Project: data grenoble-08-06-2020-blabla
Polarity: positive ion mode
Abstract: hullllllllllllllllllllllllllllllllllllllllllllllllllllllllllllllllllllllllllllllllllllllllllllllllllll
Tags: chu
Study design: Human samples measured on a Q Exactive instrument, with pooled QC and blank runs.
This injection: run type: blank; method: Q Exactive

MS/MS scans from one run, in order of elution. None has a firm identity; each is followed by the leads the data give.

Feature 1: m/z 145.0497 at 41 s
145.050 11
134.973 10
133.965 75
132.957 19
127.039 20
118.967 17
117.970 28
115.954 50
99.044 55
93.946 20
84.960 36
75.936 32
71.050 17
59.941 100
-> Ion formula C6H9O4+; adduct and structure open. Some main peaks are unassigned, so the spectrum may be mixed.

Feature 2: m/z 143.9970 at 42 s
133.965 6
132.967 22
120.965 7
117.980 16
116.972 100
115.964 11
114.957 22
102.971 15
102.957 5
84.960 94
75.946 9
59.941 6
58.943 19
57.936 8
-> Likely inorganic or metal-containing ion.

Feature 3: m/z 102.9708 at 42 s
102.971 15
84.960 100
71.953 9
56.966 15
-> Likely inorganic or metal-containing ion.

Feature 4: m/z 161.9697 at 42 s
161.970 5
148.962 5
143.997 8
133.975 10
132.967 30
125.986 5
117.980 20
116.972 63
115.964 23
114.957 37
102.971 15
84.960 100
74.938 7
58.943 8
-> Likely inorganic or metal-containing ion.

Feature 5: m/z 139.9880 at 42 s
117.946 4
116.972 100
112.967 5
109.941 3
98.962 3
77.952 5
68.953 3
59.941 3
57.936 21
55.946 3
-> Likely inorganic or metal-containing ion.

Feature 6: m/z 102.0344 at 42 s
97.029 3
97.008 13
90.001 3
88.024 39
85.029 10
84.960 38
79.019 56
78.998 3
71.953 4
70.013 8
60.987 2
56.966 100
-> No confident formula. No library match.

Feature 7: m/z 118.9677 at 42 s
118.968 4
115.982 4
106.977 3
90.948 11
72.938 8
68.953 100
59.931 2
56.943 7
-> Likely inorganic or metal-containing ion.

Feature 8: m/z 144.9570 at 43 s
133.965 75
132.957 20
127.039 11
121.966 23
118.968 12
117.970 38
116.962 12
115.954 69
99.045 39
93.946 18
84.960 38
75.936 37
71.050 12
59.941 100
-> Likely inorganic or metal-containing ion.
